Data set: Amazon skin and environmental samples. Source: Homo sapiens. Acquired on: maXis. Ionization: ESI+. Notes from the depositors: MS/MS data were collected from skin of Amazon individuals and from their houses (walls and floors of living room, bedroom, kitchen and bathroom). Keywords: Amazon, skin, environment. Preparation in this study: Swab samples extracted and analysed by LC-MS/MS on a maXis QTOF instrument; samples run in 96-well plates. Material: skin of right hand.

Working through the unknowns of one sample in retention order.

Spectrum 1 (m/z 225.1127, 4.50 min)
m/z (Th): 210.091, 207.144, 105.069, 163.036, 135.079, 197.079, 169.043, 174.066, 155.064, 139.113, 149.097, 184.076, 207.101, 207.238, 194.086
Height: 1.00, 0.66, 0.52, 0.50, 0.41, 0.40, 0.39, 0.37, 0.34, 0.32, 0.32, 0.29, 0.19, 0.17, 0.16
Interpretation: Neutral losses: H2O to 207.101, C3H2O3 to 139.113. Small ions: 149.097 C10H13O+.

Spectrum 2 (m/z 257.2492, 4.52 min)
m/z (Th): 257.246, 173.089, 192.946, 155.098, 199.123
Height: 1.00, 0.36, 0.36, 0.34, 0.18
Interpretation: Ion formula probably C16H33O2+. A better scan would help confirm this.

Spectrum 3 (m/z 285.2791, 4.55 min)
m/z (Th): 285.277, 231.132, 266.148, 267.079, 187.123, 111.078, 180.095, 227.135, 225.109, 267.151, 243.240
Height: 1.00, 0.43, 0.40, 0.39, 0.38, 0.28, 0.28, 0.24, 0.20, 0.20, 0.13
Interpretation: Ion formula probably C18H37O2+. Some main peaks are unassigned, so the spectrum may be mixed.

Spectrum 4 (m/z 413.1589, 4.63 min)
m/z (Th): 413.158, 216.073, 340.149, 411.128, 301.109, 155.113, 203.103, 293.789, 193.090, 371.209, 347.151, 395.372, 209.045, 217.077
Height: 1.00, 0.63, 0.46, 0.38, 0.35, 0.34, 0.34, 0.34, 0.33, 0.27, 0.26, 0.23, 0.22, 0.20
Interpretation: Ion formula probably C21H26NaO7+. A better scan would help confirm this.

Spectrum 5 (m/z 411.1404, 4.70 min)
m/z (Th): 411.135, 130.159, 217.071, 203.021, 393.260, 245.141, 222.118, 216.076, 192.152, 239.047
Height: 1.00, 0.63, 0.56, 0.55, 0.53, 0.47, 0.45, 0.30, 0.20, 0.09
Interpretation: Small ions: 130.159 C8H20N+. Ranked ion formulas (unconfirmed): C19H27N2O4S2+, score 0.09.

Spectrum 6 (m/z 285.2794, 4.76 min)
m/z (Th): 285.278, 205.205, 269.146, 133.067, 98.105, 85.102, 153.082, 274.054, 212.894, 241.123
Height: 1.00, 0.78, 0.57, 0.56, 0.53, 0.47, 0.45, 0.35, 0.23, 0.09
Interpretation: Ion formula probably C18H37O2+. Some main peaks are unassigned, so the spectrum may be mixed.

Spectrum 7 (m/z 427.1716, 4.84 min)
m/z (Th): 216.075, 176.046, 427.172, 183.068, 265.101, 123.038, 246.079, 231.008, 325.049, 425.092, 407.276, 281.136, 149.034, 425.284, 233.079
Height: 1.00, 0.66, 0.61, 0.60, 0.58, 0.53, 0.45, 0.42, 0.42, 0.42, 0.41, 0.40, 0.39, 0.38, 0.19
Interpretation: Ion formula probably C22H28NaO7+. A better scan would help confirm this.

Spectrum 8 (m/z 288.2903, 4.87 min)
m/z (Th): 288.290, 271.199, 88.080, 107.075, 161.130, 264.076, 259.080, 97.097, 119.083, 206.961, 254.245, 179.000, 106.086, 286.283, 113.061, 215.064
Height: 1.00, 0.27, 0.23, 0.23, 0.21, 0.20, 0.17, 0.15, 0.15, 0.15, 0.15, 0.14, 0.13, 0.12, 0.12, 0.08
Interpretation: Ion formula probably C17H38NO2+. Some main peaks are unassigned, so the spectrum may be mixed.

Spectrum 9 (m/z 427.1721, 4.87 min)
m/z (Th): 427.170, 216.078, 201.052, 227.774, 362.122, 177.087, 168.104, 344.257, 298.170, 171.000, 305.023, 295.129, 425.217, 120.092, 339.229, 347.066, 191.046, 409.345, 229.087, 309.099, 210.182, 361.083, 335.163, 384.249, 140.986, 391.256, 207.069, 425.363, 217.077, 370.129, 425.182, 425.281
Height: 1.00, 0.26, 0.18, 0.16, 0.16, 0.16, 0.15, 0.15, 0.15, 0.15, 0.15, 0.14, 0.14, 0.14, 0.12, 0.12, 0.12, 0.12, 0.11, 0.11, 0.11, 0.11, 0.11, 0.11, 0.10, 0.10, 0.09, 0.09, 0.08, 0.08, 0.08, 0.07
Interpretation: Ion formula probably C22H28NaO7+. A better scan would help confirm this.

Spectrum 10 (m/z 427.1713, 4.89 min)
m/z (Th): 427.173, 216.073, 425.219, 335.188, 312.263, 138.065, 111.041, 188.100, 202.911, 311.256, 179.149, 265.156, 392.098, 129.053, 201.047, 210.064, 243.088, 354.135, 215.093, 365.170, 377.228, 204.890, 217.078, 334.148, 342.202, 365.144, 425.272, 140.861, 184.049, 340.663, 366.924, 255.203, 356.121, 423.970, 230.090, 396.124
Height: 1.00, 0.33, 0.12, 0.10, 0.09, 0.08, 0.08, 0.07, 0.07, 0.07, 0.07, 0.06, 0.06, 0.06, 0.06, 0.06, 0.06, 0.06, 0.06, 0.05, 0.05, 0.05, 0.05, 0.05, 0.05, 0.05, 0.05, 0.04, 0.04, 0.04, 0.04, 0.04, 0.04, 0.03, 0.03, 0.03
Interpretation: Ion formula probably C22H28NaO7+. A better scan would help confirm this.

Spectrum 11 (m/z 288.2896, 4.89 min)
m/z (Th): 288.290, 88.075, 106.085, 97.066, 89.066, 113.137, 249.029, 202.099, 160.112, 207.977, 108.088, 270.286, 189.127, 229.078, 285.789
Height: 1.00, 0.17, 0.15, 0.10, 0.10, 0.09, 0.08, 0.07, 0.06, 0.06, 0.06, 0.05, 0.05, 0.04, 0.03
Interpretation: Composition C17H38NO2+; not identified further.

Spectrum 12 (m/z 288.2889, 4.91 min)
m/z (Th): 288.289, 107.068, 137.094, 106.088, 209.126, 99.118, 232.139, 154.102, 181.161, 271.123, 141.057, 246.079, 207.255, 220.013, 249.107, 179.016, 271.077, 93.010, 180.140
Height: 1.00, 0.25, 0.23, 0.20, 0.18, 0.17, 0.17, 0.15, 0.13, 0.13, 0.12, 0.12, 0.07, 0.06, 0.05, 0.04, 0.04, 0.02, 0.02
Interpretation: Ion formula probably C17H38NO2+. A better scan would help confirm this. Some main peaks are unassigned, so the spectrum may be mixed.

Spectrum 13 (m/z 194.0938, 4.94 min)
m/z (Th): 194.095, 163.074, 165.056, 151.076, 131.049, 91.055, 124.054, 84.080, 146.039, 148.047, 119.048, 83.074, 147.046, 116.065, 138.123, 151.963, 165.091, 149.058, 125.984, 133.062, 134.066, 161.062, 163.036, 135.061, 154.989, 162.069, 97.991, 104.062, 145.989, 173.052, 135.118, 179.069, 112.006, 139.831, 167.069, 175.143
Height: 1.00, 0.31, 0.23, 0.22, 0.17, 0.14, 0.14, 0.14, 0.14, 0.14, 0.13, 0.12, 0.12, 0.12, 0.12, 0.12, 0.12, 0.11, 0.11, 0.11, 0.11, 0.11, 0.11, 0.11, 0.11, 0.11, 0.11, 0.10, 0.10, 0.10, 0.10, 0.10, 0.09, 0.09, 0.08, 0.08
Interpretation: Small ions: 91.055 C7H7+, 84.080 C5H10N+.

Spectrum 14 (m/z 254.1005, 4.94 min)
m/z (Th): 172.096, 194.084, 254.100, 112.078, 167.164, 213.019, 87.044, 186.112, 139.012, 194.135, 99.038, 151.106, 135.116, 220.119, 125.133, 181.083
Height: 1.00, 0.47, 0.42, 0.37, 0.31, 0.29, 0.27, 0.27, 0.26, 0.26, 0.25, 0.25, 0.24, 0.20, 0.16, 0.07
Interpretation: Small ions: 87.044 C4H7O2+.

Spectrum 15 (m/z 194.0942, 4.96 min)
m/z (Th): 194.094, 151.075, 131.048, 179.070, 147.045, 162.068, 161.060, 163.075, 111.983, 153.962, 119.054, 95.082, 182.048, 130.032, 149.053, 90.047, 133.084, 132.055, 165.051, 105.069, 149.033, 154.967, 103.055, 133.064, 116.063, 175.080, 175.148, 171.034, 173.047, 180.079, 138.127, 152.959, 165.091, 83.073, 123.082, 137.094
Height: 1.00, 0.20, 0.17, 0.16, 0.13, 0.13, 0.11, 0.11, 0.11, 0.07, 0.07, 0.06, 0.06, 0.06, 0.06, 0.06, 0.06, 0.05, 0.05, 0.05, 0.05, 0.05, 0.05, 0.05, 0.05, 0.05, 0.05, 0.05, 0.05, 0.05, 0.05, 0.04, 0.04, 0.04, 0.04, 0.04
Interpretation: Neutral losses: CH4O to 162.068. Small ions: 103.055 C8H7+.

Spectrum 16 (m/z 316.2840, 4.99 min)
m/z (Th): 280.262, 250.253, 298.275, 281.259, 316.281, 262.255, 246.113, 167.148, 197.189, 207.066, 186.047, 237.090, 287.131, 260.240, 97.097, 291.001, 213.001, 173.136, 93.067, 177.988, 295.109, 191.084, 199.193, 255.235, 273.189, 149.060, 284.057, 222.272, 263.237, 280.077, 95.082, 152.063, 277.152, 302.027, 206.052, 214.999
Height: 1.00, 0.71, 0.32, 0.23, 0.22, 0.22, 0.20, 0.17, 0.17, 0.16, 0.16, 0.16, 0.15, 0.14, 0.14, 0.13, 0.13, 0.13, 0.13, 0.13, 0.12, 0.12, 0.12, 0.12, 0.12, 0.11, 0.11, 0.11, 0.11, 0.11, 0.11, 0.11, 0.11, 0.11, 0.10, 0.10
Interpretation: Ion formula probably C18H38NO3+.
